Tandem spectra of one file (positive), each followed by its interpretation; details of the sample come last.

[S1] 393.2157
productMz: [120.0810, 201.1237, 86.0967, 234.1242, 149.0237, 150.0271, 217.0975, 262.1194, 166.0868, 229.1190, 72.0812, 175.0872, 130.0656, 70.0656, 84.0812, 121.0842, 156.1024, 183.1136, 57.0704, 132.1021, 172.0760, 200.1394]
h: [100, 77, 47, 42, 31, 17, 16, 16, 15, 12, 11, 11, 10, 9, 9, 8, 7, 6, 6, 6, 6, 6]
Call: Tentatively Asn-Ile-Phe, CCC(C)C(NC(=O)C(N)CC(N)=O)C(=O)NC(Cc1ccccc1)C(=O)O or a related isomer (C19H28N4O5, [M+H]+). Confidence 0.51. RT = 2.5 min.
Assigned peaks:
- 57.0704 C4H9+
- 70.0656 C4H8N+
- 72.0812 C4H10N+
- 84.0812 C5H10N+
- 86.0967 C5H12N+
- 120.0810 C8H10N+
- 130.0656 C9H8N+
- 132.1021 C6H14NO2+
- 149.0237 C8H5O3+
- 156.1024 C8H14NO2+
- 166.0868 C9H12NO2+
- 172.0760 C11H10NO+
- 175.0872 C10H11N2O+
- 183.1136 C9H15N2O2+
- 200.1394 C9H18N3O2+
- 201.1237 C9H17N2O3+
- 217.0975 C12H13N2O2+
- 229.1190 C10H17N2O4+
- 234.1242 C12H16N3O2+
- 262.1194 C13H16N3O3+

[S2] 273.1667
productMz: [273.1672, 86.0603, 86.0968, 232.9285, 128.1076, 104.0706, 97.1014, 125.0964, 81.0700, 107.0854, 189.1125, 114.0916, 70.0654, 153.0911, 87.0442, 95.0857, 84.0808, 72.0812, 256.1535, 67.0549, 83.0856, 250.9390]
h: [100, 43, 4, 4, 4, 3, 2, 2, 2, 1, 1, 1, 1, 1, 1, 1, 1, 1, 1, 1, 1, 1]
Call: Likely inorganic or metal-containing ion. This scan alone may not settle the call. Confidence 0.78. RT = 2.5 min

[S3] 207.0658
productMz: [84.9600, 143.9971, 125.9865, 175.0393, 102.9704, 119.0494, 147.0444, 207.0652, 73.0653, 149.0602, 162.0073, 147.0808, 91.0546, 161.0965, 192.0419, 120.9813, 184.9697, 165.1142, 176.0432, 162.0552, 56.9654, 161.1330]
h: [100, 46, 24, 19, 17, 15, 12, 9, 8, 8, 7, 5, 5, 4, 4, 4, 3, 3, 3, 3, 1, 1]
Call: Likely calcium adduct ion: CaC5H15N2O4+. Confidence 0.87. RT = 2.5 min

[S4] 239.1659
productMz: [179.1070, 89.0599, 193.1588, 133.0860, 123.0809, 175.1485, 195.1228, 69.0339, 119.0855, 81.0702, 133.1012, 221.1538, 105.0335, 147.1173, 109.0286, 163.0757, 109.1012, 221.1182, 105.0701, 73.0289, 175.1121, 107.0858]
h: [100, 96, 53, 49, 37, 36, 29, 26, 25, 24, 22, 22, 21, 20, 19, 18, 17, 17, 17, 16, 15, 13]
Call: Ion C14H23O3+, likely [M+H]+ of C14H22O3; structure open. Confidence 0.88. RT = 2.5 min.
Assigned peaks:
- 69.0339 C4H5O+
- 73.0289 C3H5O2+
- 81.0702 C6H9+
- 105.0335 C7H5O+
- 105.0701 C8H9+
- 107.0858 C8H11+
- 109.0286 C6H5O2+
- 109.1012 C8H13+
- 119.0855 C9H11+
- 123.0809 C8H11O+
- 133.1012 C10H13+
- 147.1173 C11H15+
- 175.1121 C12H15O+
- 175.1485 C13H19+
- 179.1070 C11H15O2+
- 193.1588 C13H21O+
- 221.1538 C14H21O2+

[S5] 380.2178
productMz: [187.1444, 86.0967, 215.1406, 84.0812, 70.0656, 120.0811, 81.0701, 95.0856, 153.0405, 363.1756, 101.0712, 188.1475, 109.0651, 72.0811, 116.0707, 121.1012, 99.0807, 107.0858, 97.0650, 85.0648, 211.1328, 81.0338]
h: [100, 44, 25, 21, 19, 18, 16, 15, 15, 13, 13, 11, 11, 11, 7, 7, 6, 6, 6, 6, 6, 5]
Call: Tentatively Thr-Ile-Phe, CCC(C)C(NC(=O)C(N)C(C)O)C(=O)NC(Cc1ccccc1)C(=O)O or a related isomer (C19H29N3O5, [M+H]+). Confidence 0.50. RT = 2.5 min.
Assigned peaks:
- 70.0656 C4H8N+
- 72.0811 C4H10N+
- 81.0338 C5H5O+
- 81.0701 C6H9+
- 84.0812 C5H10N+
- 85.0648 C5H9O+
- 86.0967 C5H12N+
- 95.0856 C7H11+
- 97.0650 C6H9O+
- 99.0807 C6H11O+
- 101.0712 C4H9N2O+
- 107.0858 C8H11+
- 109.0651 C7H9O+
- 116.0707 C5H10NO2+
- 120.0811 C8H10N+
- 121.1012 C9H13+
- 187.1444 C9H19N2O2+
- 211.1328 C12H19O3+
- 215.1406 C10H19N2O3+

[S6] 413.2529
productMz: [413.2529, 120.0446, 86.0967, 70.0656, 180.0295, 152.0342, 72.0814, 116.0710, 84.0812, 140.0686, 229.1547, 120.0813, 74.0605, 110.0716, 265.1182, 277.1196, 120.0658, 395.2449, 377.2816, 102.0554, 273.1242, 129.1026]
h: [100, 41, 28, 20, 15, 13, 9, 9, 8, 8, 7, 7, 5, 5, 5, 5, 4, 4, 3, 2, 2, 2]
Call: Fragments with one fitting formula: 120.0813 C8H10N+, 120.0658 C4H10NO3+, 116.0710 C5H10NO2+, 86.0967 C5H12N+, 84.0812 C5H10N+, 74.0605 C3H8NO+, 72.0814 C4H10N+, 70.0656 C4H8N+. Formula: undetermined. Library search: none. RT = 2.5 min

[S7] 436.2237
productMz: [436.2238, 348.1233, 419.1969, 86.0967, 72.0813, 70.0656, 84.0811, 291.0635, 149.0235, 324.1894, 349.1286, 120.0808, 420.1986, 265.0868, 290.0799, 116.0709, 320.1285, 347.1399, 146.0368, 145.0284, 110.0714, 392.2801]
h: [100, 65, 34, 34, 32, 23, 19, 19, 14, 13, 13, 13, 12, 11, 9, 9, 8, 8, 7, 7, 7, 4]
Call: Ion C25H30N3O4+, likely [M+H]+ of C25H29N3O4; structure open. Confidence 0.88. RT = 2.5 min.
Assigned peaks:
- 70.0656 C4H8N+
- 72.0813 C4H10N+
- 84.0811 C5H10N+
- 86.0967 C5H12N+
- 110.0714 C5H8N3+
- 116.0709 C5H10NO2+
- 120.0808 C8H10N+
- 145.0284 C9H5O2+
- 146.0368 C9H6O2+•
- 149.0235 C8H5O3+
- 265.0868 C17H13O3+
- 290.0799 C18H12NO3+
- 291.0635 C16H9N3O3+•
- 320.1285 C20H18NO3+
- 347.1399 C21H19N2O3+
- 348.1233 C21H18NO4+
- 419.1969 C25H27N2O4+
- 436.2238 C25H30N3O4+ (precursor)
Candidates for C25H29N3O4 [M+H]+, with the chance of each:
- Cadabicine, O=C1C=Cc2ccc(O)c(c2)Oc2ccc(cc2)C=CC(=O)NCCCNCCCCN1, p=0.22
- O=C1C=Cc2ccc(cc2)Oc2cc(ccc2O)C=CC(=O)NCCCNCCCCN1 (in silico), p=0.06
- other, p=0.72

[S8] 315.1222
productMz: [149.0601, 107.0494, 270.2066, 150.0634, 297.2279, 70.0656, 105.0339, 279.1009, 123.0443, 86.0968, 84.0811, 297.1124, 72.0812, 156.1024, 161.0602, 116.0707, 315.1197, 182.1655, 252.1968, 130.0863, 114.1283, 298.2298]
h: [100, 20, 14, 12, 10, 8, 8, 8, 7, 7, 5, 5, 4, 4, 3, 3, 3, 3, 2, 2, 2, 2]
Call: Ion C18H19O5+, likely [M+H]+ of C18H18O5; structure open. This scan alone may not settle the call. Confidence 0.73. RT = 2.5 min.
Assigned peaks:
- 105.0339 C7H5O+
- 107.0494 C7H7O+
- 123.0443 C7H7O2+
- 149.0601 C9H9O2+
- 279.1009 C18H15O3+
- 297.1124 C18H17O4+
- 315.1197 C18H19O5+ (precursor)

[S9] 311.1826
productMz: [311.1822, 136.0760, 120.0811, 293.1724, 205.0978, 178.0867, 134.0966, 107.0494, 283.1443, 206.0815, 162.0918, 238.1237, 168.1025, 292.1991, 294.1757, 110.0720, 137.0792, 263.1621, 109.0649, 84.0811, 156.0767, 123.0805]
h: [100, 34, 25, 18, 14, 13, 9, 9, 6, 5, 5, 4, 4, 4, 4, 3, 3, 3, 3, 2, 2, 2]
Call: Neutral losses: H2O to 293.1724. Ranked ion formulas (unconfirmed): C13H23N6O3+, score 0.73. Top candidate: [M+H]+ of C13H22N6O3. If C13H23N6O3+: assigned ions: 293.1724 C13H21N6O2+, 263.1621 C12H19N6O+, 205.0978 C11H13N2O2+, 178.0867 C10H12NO2+, 168.1025 C9H14NO2+, 162.0918 C10H12NO+, 156.0767 C6H10N3O2+, 136.0760 C8H10NO+, 134.0966 C9H12N+, 123.0805 C8H11O+, 120.0811 C8H10N+, 110.0720 C5H8N3+, 109.0649 C7H9O+, 107.0494 C7H7O+, 84.0811 C5H10N+. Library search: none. RT = 2.5 min

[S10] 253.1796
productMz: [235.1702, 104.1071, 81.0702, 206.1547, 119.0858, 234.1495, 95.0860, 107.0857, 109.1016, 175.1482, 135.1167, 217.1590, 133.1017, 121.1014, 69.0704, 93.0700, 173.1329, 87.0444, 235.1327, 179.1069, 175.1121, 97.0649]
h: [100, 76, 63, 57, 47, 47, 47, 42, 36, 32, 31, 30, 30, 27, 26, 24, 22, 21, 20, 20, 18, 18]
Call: Neutral losses: H2O to 235.1702, 2 H2O to 217.1590. Fragments with one fitting formula: 135.1167 C10H15+, 133.1017 C10H13+, 121.1014 C9H13+, 119.0858 C9H11+, 109.1016 C8H13+, 107.0857 C8H11+, 104.1071 C5H14NO+, 95.0860 C7H11+, 93.0700 C7H9+, 87.0444 C4H7O2+, 81.0702 C6H9+, 69.0704 C5H9+. Formula: undetermined. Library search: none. RT = 2.6 min

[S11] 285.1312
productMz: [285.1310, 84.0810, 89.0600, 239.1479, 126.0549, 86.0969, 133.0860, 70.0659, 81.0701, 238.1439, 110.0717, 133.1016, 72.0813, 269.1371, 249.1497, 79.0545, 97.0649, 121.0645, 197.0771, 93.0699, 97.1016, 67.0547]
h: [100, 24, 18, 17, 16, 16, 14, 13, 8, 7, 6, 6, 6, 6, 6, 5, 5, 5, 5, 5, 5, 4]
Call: Fragments with one fitting formula: 133.1016 C10H13+, 97.1016 C7H13+, 93.0699 C7H9+, 89.0600 C4H9O2+, 86.0969 C5H12N+, 84.0810 C5H10N+, 81.0701 C6H9+, 79.0545 C6H7+, 72.0813 C4H10N+, 70.0659 C4H8N+, 67.0547 C5H7+. Formula: undetermined. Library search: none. RT = 2.6 min

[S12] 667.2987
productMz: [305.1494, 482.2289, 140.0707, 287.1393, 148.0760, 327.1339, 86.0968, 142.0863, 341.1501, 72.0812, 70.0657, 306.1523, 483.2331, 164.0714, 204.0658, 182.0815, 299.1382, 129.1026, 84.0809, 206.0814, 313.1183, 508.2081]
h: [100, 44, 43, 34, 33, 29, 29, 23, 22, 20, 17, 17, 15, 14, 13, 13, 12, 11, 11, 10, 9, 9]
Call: Ion C34H43N4O10+, likely [M+H]+ of C34H42N4O10; structure open. Confidence 0.77. RT = 2.6 min.
Assigned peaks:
- 70.0657 C4H8N+
- 72.0812 C4H10N+
- 84.0809 C5H10N+
- 86.0968 C5H12N+
- 129.1026 C6H13N2O+
- 140.0707 C7H10NO2+
- 142.0863 C7H12NO2+
- 148.0760 C9H10NO+
- 164.0714 C9H10NO2+
- 182.0815 C9H12NO3+
- 204.0658 C11H10NO3+
- 206.0814 C11H12NO3+
- 287.1393 C16H19N2O3+
- 299.1382 C17H19N2O3+
- 305.1494 C16H21N2O4+
- 313.1183 C17H17N2O4+
- 327.1339 C18H19N2O4+
- 341.1501 C19H21N2O4+
- 482.2289 C26H32N3O6+
- 508.2081 C27H30N3O7+

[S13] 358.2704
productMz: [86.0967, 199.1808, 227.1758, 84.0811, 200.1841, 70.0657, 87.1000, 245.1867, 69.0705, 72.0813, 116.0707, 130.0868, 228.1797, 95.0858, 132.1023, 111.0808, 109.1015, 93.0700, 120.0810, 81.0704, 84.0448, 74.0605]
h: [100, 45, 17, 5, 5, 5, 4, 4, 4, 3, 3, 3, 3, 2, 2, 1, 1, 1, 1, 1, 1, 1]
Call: Ion C18H36N3O4+, likely [M+H]+ of C18H35N3O4; structure open. Confidence 0.98. RT = 2.6 min.
Assigned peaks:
- 70.0657 C4H8N+
- 84.0811 C5H10N+
- 86.0967 C5H12N+
- 199.1808 C11H23N2O+
- 227.1758 C12H23N2O2+
Candidates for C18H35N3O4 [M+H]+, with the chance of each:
- Leu-leu-leu, CC(C)CC(N)C(=O)NC(CC(C)C)C(=O)NC(CC(C)C)C(=O)O, p=0.15
- Ile-Ile-Ile, CCC(C)C(N)C(=O)NC(C(=O)NC(C(=O)O)C(C)CC)C(C)CC, p=0.04
- other, p=0.81

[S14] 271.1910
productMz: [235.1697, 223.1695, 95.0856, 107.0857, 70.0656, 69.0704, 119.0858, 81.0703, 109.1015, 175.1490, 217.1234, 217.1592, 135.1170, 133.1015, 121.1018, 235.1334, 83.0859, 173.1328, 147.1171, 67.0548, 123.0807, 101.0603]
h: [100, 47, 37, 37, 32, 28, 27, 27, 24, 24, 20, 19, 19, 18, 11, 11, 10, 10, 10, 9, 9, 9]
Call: Neutral losses: 2 H2O to 235.1697, 3 H2O to 217.1592. Fragments with one fitting formula: 135.1170 C10H15+, 121.1018 C9H13+, 109.1015 C8H13+, 107.0857 C8H11+, 101.0603 C5H9O2+, 95.0856 C7H11+, 83.0859 C6H11+, 81.0703 C6H9+, 70.0656 C4H8N+, 69.0704 C5H9+, 67.0548 C5H7+. Formula: undetermined. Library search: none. RT = 2.6 min

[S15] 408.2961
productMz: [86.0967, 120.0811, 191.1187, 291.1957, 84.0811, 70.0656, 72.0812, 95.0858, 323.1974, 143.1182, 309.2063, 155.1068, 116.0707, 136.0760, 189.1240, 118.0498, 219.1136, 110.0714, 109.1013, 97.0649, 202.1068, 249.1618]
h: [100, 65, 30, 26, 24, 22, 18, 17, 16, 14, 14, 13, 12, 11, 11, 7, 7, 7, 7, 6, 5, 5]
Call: Fragments with one fitting formula: 120.0811 C8H10N+, 118.0498 C4H8NO3+, 116.0707 C5H10NO2+, 109.1013 C8H13+, 95.0858 C7H11+, 86.0967 C5H12N+, 84.0811 C5H10N+, 72.0812 C4H10N+, 70.0656 C4H8N+. Formula: undetermined. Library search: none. RT = 2.6 min

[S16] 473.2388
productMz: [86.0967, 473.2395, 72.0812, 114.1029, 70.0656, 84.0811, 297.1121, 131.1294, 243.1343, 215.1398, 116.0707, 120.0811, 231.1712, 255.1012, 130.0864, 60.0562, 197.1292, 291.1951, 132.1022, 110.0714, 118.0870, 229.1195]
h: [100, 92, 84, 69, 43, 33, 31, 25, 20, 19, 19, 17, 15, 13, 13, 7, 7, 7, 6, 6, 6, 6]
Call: Ion C24H33N4O6+, likely [M+H]+ of C24H32N4O6; structure open. This scan alone may not settle the call. Confidence 0.86. RT = 2.6 min.
Assigned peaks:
- 70.0656 C4H8N+
- 72.0812 C4H10N+
- 84.0811 C5H10N+
- 86.0967 C5H12N+
- 110.0714 C5H8N3+
- 114.1029 C5H12N3+
- 116.0707 C5H10NO2+
- 118.0870 C5H12NO2+
- 120.0811 C8H10N+
- 130.0864 C6H12NO2+
- 131.1294 C5H15N4+
- 132.1022 C6H14NO2+
- 197.1292 C10H17N2O2+
- 215.1398 C10H19N2O3+
- 229.1195 C10H17N2O4+
- 231.1712 C11H23N2O3+
- 243.1343 C11H19N2O4+
- 255.1012 C16H15O3+
- 291.1951 C18H27O3+
- 297.1121 C18H17O4+
- 473.2395 C24H33N4O6+ (precursor)

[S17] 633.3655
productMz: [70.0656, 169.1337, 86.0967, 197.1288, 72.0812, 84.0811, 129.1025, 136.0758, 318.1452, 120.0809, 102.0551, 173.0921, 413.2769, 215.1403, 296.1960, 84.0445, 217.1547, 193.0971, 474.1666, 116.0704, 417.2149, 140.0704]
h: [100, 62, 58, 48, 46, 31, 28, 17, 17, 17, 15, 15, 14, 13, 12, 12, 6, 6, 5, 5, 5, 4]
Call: Ion C31H49N6O8+, likely [M+H]+ of C31H48N6O8; structure open. Confidence 0.90. RT = 2.6 min.
Assigned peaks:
- 70.0656 C4H8N+
- 72.0812 C4H10N+
- 84.0445 C4H6NO+
- 84.0811 C5H10N+
- 86.0967 C5H12N+
- 102.0551 C4H8NO2+
- 116.0704 C5H10NO2+
- 120.0809 C8H10N+
- 129.1025 C6H13N2O+
- 136.0758 C8H10NO+
- 140.0704 C7H10NO2+
- 169.1337 C9H17N2O+
- 173.0921 C7H13N2O3+
- 193.0971 C10H13N2O2+
- 197.1288 C10H17N2O2+
- 215.1403 C10H19N2O3+
- 217.1547 C10H21N2O3+
- 318.1452 C16H20N3O4+
- 413.2769 C20H37N4O5+
- 417.2149 C21H29N4O5+
Candidates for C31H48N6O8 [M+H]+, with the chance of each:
- CC(C)C(NC(=O)C(NC(=O)C(NC(=O)C1CCCN1C(=O)C(Cc1ccc(O)cc1)NC(=O)CN)C(C)C)C(C)C)C(=O)O (in silico), p=0.22
- other, p=0.78

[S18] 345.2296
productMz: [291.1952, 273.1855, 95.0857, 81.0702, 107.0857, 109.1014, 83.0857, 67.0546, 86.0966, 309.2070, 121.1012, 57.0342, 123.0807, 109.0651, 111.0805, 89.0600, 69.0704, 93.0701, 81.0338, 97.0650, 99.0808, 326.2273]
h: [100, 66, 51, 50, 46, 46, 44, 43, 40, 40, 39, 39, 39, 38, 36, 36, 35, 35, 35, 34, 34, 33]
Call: Fragments with one fitting formula: 121.1012 C9H13+, 109.1014 C8H13+, 107.0857 C8H11+, 99.0808 C6H11O+, 95.0857 C7H11+, 93.0701 C7H9+, 89.0600 C4H9O2+, 86.0966 C5H12N+, 83.0857 C6H11+, 81.0702 C6H9+, 69.0704 C5H9+, 67.0546 C5H7+, 57.0342 C3H5O+. Formula: undetermined. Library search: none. RT = 2.6 min

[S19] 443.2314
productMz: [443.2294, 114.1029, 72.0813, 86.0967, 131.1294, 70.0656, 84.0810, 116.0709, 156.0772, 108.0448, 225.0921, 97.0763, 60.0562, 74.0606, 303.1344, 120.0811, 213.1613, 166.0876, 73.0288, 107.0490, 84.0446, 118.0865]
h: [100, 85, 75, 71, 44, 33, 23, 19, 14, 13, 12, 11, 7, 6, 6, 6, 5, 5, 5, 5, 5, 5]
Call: Fragments with one fitting formula: 131.1294 C5H15N4+, 120.0811 C8H10N+, 118.0865 C5H12NO2+, 116.0709 C5H10NO2+, 108.0448 C6H6NO+, 97.0763 C5H9N2+, 86.0967 C5H12N+, 84.0810 C5H10N+, 84.0446 C4H6NO+, 74.0606 C3H8NO+, 73.0288 C3H5O2+, 72.0813 C4H10N+, 70.0656 C4H8N+. Ranked ion formulas (unconfirmed): C23H31N4O5+, score 0.11. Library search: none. RT = 2.6 min

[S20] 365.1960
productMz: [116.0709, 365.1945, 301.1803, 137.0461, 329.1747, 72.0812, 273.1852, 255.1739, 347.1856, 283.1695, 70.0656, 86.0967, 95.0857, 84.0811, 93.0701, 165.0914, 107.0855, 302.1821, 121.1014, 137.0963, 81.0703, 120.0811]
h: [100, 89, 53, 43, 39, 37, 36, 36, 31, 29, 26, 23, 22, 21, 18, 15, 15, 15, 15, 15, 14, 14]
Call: Neutral losses: H2O to 347.1856, 2 H2O to 329.1747, CH2O2 + H2O to 301.1803. Fragments with one fitting formula: 121.1014 C9H13+, 120.0811 C8H10N+, 116.0709 C5H10NO2+, 107.0855 C8H11+, 95.0857 C7H11+, 93.0701 C7H9+, 86.0967 C5H12N+, 84.0811 C5H10N+, 81.0703 C6H9+, 72.0812 C4H10N+, 70.0656 C4H8N+. Ranked ion formulas (unconfirmed): C21H25N4O2+, score 0.09. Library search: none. RT = 2.6 min

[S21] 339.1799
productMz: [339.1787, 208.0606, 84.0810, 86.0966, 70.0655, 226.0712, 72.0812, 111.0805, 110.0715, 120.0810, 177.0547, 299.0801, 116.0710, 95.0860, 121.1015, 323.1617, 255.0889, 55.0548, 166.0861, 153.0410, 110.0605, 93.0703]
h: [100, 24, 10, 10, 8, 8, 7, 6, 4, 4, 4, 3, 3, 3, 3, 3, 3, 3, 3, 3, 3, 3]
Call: Fragments with one fitting formula: 121.1015 C9H13+, 120.0810 C8H10N+, 116.0710 C5H10NO2+, 110.0605 C6H8NO+, 95.0860 C7H11+, 93.0703 C7H9+, 86.0966 C5H12N+, 84.0810 C5H10N+, 72.0812 C4H10N+, 70.0655 C4H8N+, 55.0548 C4H7+. Ranked ion formulas (unconfirmed): C12H28N4O5P+, score 0.09. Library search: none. RT = 2.6 min

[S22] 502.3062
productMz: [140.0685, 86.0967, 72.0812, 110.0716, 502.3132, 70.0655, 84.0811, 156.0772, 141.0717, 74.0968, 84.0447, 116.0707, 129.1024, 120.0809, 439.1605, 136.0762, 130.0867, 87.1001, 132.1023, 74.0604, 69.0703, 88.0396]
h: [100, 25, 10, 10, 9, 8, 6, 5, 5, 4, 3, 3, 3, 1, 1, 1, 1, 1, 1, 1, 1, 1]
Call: Ion formula probably C23H44N5O5S+. Another ion of the same compound would help confirm this. Confidence 0.57. RT = 2.6 min.
Assigned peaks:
- 70.0655 C4H8N+
- 72.0812 C4H10N+
- 84.0811 C5H10N+
- 86.0967 C5H12N+
- 110.0716 C5H8N3+
- 140.0685 C5H8N4O+•
- 156.0772 C6H10N3O2+

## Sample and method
Sample origin: Mus musculus
Mass spectrometer: Q Exactive
Study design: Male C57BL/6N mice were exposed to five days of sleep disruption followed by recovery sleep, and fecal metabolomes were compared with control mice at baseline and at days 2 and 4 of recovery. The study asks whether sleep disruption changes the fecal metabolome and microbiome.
Material: feces
Method: C18 UHPLC, Q Exactive, positive mode
Strain: C57BL/6N
Study: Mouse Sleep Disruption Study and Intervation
Tags: Sleep Disruption
Accession: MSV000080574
